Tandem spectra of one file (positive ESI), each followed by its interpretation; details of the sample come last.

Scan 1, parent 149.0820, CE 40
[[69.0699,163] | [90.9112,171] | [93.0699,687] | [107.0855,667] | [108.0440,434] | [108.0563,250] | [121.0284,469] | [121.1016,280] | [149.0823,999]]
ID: Low-mass fragments fit 107.0855 C8H11+, 93.0699 C7H9+, 69.0699 C5H9+. No formula scored well. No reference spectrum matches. The spectrum may be mixed. RT = 196 s

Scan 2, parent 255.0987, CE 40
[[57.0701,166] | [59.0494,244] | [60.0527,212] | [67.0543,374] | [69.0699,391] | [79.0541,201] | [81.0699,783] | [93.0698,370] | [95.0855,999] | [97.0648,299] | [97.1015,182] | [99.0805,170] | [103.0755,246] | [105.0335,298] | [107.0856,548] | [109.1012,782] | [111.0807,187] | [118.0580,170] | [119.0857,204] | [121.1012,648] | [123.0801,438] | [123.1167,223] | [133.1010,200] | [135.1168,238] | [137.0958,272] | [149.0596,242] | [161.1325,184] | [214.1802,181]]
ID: Low-mass fragments fit 135.1168 C10H15+, 133.1010 C10H13+, 121.1012 C9H13+, 119.0857 C9H11+, 111.0807 C7H11O+, 109.1012 C8H13+, 107.0856 C8H11+, 97.1015 C7H13+, 95.0855 C7H11+, 93.0698 C7H9+, 81.0699 C6H9+, 79.0541 C6H7+, 69.0699 C5H9+, 67.0543 C5H7+, 59.0494 C3H7O+, 57.0701 C4H9+. Tentative formulas, best first: C11H15N2O5+ (score 0.26, explains 96%); C9H20O6P+ (score 0.22, explains 92%). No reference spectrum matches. The spectrum may be mixed. RT = 206 s

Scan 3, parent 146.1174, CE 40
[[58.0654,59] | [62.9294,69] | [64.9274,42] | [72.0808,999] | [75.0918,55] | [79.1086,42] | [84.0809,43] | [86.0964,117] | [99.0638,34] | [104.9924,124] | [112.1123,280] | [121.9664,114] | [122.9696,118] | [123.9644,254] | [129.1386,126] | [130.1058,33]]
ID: Composition C7H16NO2+; not identified further. A better scan would help confirm this. The spectrum may be mixed. RT = 210 s.
Fragment ions: m/z 58.0654 C3H8N+; m/z 72.0808 C4H10N+; m/z 84.0809 C5H10N+; m/z 86.0964 C5H12N+

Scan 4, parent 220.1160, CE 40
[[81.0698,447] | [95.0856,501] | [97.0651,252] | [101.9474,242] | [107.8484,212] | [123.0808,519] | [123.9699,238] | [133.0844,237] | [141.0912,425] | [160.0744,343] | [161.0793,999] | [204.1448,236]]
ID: Low-mass fragments fit 95.0856 C7H11+, 81.0698 C6H9+. No formula scored well. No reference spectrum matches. The spectrum may be mixed. RT = 211 s

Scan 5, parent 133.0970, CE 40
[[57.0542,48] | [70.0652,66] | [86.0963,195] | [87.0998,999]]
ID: Ion formula probably C5H13N2O2+. Another ion of the same compound would help confirm this. Some main peaks are unassigned, so the spectrum may be mixed. RT = 218 s

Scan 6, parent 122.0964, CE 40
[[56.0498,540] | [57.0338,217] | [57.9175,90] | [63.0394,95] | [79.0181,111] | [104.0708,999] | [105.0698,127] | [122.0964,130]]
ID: Composition C8H12N+; not identified further. RT = 231 s

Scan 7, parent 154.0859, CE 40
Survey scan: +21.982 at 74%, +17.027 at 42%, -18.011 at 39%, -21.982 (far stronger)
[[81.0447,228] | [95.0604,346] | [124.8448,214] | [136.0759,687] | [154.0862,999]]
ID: C8H12NO2+; most likely C8H11NO2 as [M+H]+. No structure assigned. RT = 257 s

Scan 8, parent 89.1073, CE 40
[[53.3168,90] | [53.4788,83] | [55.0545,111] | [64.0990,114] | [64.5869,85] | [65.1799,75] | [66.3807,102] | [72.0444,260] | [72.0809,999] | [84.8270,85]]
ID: Tentatively Putrescine, NCCCCN or a related isomer (C4H12N2, [M+H]+). Likely class: Organonitrogen compounds. The spectrum may be mixed. RT = 267 s.
Ranked candidates for C4H12N2 [M+H]+: 0.45 Putrescine, NCCCCN; 0.55 not listed
Fragment ions: m/z 72.0809 C4H10N+

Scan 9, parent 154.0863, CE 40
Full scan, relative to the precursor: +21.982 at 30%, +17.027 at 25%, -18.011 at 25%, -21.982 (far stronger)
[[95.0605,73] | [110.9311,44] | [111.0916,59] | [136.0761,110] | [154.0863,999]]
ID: C8H12NO2+; most likely C8H11NO2 as [M+H]+. No structure assigned. RT = 289 s

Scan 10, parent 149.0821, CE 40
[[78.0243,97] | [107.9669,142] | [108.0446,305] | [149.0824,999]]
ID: Ion formula probably C7H9N4+. A better scan would help confirm this. The spectrum may be mixed. RT = 292 s

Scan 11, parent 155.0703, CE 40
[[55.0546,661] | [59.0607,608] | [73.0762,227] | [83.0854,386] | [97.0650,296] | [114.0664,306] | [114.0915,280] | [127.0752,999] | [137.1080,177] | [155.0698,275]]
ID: Ion formula probably C8H11O3+. The spectrum may be mixed. RT = 311 s.
Fragment ions: m/z 55.0546 C4H7+; m/z 83.0854 C6H11+; m/z 97.0650 C6H9O+; m/z 127.0752 C7H11O2+; m/z 155.0698 precursor

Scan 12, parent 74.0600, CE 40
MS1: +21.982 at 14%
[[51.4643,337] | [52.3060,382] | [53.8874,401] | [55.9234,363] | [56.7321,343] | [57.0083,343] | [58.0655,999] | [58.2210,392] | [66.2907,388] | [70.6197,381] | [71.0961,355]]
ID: Composition C3H8NO+; not identified further. Some main peaks are unassigned, so the spectrum may be mixed. RT = 363 s

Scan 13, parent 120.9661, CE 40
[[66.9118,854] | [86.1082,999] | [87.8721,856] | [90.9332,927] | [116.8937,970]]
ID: Likely inorganic or metal-containing ion. RT = 366 s

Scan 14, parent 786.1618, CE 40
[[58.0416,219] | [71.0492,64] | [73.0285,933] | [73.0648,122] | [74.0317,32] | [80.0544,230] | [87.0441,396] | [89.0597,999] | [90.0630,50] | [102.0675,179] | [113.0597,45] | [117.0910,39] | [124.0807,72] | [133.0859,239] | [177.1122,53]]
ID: Low-mass fragments fit 89.0597 C4H9O2+, 87.0441 C4H7O2+, 73.0285 C3H5O2+. Commonly read as 89.0597 (polyethylene glycol unit), though other structures fit. No formula scored well. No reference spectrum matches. The spectrum may be mixed. RT = 371 s

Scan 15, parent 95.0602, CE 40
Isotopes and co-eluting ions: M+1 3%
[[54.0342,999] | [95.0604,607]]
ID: Composition C5H7N2+; not identified further. A better scan would help confirm this. RT = 380 s.
Fragment ions: m/z 54.0342 C3H4N+; m/z 95.0604 precursor

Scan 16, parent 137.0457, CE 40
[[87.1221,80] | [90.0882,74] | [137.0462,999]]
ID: Composition C5H5N4O+; not identified further. A better scan would help confirm this. The spectrum may be mixed. RT = 385 s

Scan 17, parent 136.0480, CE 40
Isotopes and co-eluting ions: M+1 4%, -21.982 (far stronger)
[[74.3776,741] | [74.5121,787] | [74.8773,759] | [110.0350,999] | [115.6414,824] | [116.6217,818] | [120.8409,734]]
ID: Composition C4H7N3NaO+; not identified further. Another ion of the same compound would help confirm this. Some main peaks are unassigned, so the spectrum may be mixed. RT = 397 s

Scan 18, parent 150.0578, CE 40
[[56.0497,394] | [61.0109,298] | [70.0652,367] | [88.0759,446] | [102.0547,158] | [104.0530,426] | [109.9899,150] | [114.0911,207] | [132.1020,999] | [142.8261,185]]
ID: Composition C5H12NO2S+; not identified further. Likely class: Carboxylic acids and derivatives. The spectrum may be mixed. RT = 400 s.
Fragment ions: m/z 56.0497 C3H6N+; m/z 61.0109 C2H5S+; m/z 70.0652 C4H8N+; m/z 88.0759 C4H10NO+; m/z 102.0547 C4H8NO2+; m/z 104.0530 C4H10NS+

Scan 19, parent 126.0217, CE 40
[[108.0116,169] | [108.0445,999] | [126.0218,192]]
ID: Ion formula probably C2H8NO3S+. The spectrum may be mixed. RT = 402 s

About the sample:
Sample origin: Mus musculus
MS platform: Thermo Q Exactive Plus Orbitrap
Preparation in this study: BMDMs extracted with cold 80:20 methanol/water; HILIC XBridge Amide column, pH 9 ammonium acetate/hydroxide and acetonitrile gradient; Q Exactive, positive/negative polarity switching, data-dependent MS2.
Genotype: wild type
Material: bone marrow-derived macrophages
Time: 16 hours
Dose: 20 ng/mL
Treatment: IL-4
Data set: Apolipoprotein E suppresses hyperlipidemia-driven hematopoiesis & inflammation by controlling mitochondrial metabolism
